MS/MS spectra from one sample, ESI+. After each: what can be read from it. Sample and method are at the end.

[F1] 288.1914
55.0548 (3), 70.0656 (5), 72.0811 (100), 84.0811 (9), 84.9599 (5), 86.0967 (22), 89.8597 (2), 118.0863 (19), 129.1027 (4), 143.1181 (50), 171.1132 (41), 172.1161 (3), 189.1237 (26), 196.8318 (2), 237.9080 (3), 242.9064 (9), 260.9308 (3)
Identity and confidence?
[M+H]+ of C13H25N3O4; a weak lead is Val-Ala-Val, CC(NC(=O)C(N)C(C)C)C(=O)NC(C(=O)O)C(C)C or something close to it. Estimated probability 0.53. Eluted at 1.1 min.
Fragment ions: 189.1237 = C8H17N2O3+; 171.1132 = C8H15N2O2+; 143.1181 = C7H15N2O+; 129.1027 = C6H13N2O+; 118.0863 = C5H12NO2+; 86.0967 = C5H12N+; 84.0811 = C5H10N+; 72.0811 = C4H10N+; 70.0656 = C4H8N+
Chance of each structure for C13H25N3O4 [M+H]+: 0.53 Val-Ala-Val, CC(NC(=O)C(N)C(C)C)C(=O)NC(C(=O)O)C(C)C; 0.47 none of these

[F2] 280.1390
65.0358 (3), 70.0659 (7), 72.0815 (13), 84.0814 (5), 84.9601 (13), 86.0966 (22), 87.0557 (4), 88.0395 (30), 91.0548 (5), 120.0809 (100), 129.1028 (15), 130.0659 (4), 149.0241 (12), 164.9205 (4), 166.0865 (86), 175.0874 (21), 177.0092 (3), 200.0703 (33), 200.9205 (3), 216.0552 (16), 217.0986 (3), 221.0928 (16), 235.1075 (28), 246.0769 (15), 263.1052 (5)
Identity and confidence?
Ion formula probably C11H22NO7+. This ion alone may not settle the call. Estimated probability 0.56. Eluted at 1.0 min.
Fragment ions: 166.0865 = C9H12NO2+; 149.0241 = C8H5O3+; 130.0659 = C9H8N+; 120.0809 = C8H10N+; 91.0548 = C7H7+; 88.0395 = C3H6NO2+; 86.0966 = C5H12N+; 84.0814 = C5H10N+; 72.0815 = C4H10N+; 70.0659 = C4H8N+

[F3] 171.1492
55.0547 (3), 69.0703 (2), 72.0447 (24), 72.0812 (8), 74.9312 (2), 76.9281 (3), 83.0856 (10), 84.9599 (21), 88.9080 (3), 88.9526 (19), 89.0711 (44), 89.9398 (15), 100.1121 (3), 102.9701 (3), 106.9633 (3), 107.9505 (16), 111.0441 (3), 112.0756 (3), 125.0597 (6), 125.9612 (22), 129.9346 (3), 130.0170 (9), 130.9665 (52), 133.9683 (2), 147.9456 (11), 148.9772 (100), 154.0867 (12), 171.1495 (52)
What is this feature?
Ion formula probably C9H19N2O+. Some main peaks are unassigned, so the spectrum may be mixed. Eluted at 1.1 min.

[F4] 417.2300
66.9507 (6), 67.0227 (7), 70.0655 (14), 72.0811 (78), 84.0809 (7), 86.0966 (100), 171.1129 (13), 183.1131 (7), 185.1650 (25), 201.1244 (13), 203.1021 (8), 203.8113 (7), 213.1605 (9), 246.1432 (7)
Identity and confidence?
By mass alone: 86.0966 C5H12N+, 84.0809 C5H10N+, 72.0811 C4H10N+, 70.0655 C4H8N+. Eluted at 0.9 min.

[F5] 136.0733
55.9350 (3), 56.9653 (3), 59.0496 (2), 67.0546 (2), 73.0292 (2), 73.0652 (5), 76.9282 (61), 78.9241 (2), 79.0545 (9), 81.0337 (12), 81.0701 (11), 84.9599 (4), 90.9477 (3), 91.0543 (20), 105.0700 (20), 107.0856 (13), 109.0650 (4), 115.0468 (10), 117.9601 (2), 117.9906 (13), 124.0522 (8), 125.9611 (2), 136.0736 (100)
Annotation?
Ion formula C6H11NNaO+; adduct and structure open. This ion alone may not settle the call. Eluted at 0.9 min.

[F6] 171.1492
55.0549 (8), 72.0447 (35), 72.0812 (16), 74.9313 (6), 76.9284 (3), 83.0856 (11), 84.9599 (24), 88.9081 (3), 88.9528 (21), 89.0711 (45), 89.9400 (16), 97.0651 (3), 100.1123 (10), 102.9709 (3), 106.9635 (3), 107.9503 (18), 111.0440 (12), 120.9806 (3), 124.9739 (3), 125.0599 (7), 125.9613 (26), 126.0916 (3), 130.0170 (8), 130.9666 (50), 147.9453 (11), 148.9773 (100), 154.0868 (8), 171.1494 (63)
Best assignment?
Ion formula probably C9H19N2O+. Some main peaks are unassigned, so the spectrum may be mixed. Eluted at 0.8 min.

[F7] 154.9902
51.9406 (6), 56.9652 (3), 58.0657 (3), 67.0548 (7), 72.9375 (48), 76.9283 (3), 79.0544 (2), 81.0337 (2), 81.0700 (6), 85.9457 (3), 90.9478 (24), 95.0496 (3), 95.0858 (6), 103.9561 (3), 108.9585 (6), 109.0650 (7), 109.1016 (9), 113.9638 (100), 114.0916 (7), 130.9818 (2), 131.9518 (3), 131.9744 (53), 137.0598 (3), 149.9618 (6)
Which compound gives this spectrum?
Likely inorganic or metal-containing ion. Estimated probability 0.80. Eluted at 1.1 min.

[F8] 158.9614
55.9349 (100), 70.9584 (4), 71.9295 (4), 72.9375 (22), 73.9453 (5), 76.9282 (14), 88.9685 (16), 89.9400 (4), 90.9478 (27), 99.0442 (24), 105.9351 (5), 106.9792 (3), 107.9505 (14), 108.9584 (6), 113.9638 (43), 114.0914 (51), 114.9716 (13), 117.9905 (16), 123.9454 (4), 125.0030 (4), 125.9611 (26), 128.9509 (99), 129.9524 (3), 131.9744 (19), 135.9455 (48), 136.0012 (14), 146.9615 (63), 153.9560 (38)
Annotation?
Likely inorganic or metal-containing ion. Estimated probability 0.80. Eluted at 0.9 min.

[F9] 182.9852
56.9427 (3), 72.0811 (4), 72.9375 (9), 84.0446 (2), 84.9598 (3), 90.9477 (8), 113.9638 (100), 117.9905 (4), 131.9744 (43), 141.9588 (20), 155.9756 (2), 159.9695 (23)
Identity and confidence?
Likely inorganic or metal-containing ion. Estimated probability 0.80. Eluted at 0.8 min.

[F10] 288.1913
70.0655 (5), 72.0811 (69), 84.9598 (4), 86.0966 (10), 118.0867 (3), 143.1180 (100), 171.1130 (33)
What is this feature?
Likely Ala-Val-Val, CC(N)C(=O)NC(C(=O)NC(C(=O)O)C(C)C)C(C)C or a close isomer (C13H25N3O4, [M+H]+). Class: Polypeptides. Estimated probability 0.70. Eluted at 0.9 min.
Fragment ions: 171.1130 = C8H15N2O2+; 143.1180 = C7H15N2O+; 86.0966 = C5H12N+; 72.0811 = C4H10N+; 70.0655 = C4H8N+
Chance of each structure for C13H25N3O4 [M+H]+: 0.70 Ala-Val-Val, CC(N)C(=O)NC(C(=O)NC(C(=O)O)C(C)C)C(C)C; 0.30 none of these

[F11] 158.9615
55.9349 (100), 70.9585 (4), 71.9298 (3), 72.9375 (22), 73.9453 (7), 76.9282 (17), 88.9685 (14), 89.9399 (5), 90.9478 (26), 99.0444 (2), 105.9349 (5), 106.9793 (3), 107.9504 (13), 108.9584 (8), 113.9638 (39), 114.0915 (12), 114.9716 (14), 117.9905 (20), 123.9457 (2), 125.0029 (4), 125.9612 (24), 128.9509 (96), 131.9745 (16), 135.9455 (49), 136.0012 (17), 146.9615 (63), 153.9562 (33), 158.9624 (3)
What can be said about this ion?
Likely inorganic or metal-containing ion. Estimated probability 0.80. Eluted at 1.1 min.

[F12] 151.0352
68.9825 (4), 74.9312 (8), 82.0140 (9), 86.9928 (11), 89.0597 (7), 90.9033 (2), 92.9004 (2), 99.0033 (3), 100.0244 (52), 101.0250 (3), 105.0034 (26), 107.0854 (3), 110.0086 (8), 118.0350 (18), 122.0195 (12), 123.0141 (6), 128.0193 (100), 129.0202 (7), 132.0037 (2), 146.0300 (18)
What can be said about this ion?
Likely magnesium adduct ion: MgC5H7N2O2+. Estimated probability 0.79. Eluted at 0.9 min.

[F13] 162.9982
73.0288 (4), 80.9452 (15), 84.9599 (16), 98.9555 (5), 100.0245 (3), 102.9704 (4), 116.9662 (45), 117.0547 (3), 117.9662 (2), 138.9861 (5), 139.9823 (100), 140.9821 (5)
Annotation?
Likely inorganic or metal-containing ion. Estimated probability 0.80. Eluted at 1.1 min.

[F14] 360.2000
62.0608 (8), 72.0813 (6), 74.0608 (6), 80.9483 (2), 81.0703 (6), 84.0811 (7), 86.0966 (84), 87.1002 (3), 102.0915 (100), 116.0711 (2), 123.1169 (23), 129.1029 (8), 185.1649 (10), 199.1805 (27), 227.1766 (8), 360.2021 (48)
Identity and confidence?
Ion formula probably C17H30NO7+. This scan alone may not settle the call. Estimated probability 0.62. Eluted at 1.1 min.
Fragment ions: 360.2021 = precursor; 123.1169 = C9H15+; 102.0915 = C5H12NO+; 86.0966 = C5H12N+; 84.0811 = C5H10N+; 81.0703 = C6H9+; 74.0608 = C3H8NO+; 72.0813 = C4H10N+; 62.0608 = C2H8NO+

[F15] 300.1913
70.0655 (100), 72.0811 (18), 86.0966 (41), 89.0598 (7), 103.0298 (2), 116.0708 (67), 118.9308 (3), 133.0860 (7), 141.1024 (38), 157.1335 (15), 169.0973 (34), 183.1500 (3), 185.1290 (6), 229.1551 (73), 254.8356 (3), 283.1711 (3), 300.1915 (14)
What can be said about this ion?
[M+H]+ of C14H25N3O4; a weak lead is Ala-Pro-Ile, CCC(C)C(NC(=O)C1CCCN1C(=O)C(C)N)C(=O)O or something close to it. Estimated probability 0.51. Eluted at 1.1 min.
Fragment ions: 300.1915 = precursor; 229.1551 = C11H21N2O3+; 185.1290 = C9H17N2O2+; 169.0973 = C8H13N2O2+; 157.1335 = C8H17N2O+; 141.1024 = C7H13N2O+; 116.0708 = C5H10NO2+; 86.0966 = C5H12N+; 72.0811 = C4H10N+; 70.0655 = C4H8N+
Chance of each structure for C14H25N3O4 [M+H]+: 0.29 Ala-Pro-Ile, CCC(C)C(NC(=O)C1CCCN1C(=O)C(C)N)C(=O)O; 0.09 Ala-Ile-Pro, CCC(C)C(NC(=O)C(C)N)C(=O)N1CCCC1C(=O)O; 0.06 Ala-Pro-Leu, CC(C)CC(NC(=O)C1CCCN1C(=O)C(C)N)C(=O)O; 0.04 Ala-Leu-Pro, CC(C)CC(NC(=O)C(C)N)C(=O)N1CCCC1C(=O)O; 0.52 none of these

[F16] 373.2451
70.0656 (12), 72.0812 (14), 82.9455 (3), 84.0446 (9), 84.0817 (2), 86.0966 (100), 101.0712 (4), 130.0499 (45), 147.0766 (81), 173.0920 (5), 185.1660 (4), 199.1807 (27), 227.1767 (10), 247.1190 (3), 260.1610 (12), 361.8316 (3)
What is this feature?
[M+H]+ of C17H32N4O5; a weak lead is Ile-Ile-Gln, CCC(C)C(N)C(=O)NC(C(=O)NC(CCC(N)=O)C(=O)O)C(C)CC or something close to it. Estimated probability 0.52. Eluted at 1.0 min.
Fragment ions: 260.1610 = C11H22N3O4+; 227.1767 = C12H23N2O2+; 199.1807 = C11H23N2O+; 185.1660 = C10H21N2O+; 173.0920 = C7H13N2O3+; 147.0766 = C5H11N2O3+; 130.0499 = C5H8NO3+; 101.0712 = C4H9N2O+; 86.0966 = C5H12N+; 84.0446 = C4H6NO+; 72.0812 = C4H10N+; 70.0656 = C4H8N+
Chance of each structure for C17H32N4O5 [M+H]+: 0.12 Ile-Ile-Gln, CCC(C)C(N)C(=O)NC(C(=O)NC(CCC(N)=O)C(=O)O)C(C)CC; 0.04 Ile-Leu-Gln, CCC(C)C(N)C(=O)NC(CC(C)C)C(=O)NC(CCC(N)=O)C(=O)O; 0.03 Leu-Leu-Gln, CC(C)CC(N)C(=O)NC(CC(C)C)C(=O)NC(CCC(N)=O)C(=O)O; 0.81 none of these

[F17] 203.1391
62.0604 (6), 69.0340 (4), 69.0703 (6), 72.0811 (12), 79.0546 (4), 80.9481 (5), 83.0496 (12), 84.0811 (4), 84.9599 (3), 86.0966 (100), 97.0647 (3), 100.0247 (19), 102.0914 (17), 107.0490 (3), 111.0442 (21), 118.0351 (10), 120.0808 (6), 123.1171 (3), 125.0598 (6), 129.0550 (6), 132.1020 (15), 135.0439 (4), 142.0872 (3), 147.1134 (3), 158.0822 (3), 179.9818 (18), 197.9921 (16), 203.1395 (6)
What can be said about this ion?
Ion C9H19N2O3+, likely [M+H]+ of C9H18N2O3; structure open. Estimated probability 0.84. Eluted at 0.8 min.
Fragment ions: 203.1395 = precursor; 132.1020 = C6H14NO2+; 129.0550 = C6H9O3+; 125.0598 = C7H9O2+; 120.0808 = C8H10N+; 111.0442 = C6H7O2+; 102.0914 = C5H12NO+; 86.0966 = C5H12N+; 83.0496 = C5H7O+; 79.0546 = C6H7+; 72.0811 = C4H10N+; 69.0703 = C5H9+; 62.0604 = C2H8NO+
Chance of each structure for C9H18N2O3 [M+H]+: 0.05 Ala-Ile, CCC(C)C(NC(=O)C(C)N)C(=O)O; 0.04 Leu-ala, CC(C)CC(N)C(=O)NC(C)C(=O)O; 0.04 Ala-Leu, CC(C)CC(NC(=O)C(C)N)C(=O)O; 0.87 none of these

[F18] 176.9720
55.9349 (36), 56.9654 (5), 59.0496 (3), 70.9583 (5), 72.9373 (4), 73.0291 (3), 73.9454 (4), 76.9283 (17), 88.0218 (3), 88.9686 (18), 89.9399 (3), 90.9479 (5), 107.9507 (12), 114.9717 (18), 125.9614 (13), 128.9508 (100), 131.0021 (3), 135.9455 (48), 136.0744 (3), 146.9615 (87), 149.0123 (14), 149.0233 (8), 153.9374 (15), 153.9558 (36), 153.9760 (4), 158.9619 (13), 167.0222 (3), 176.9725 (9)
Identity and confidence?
Likely inorganic or metal-containing ion. Estimated probability 0.80. Eluted at 1.1 min.

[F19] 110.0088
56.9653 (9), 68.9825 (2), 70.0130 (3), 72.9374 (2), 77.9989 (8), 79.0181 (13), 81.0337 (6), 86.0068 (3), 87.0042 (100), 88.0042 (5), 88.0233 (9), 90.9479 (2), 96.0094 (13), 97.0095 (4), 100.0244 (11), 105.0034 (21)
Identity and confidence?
Likely magnesium adduct ion: MgC3H4NO2+. Estimated probability 0.94. Eluted at 1.0 min.

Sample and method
Source given for the study: environmental samples
Mass spectrometer: Q Exactive
Preparation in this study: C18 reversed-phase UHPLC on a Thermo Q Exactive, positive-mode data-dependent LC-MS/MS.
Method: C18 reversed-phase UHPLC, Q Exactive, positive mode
Dataset: EMP 500 Metabolomics
Accession: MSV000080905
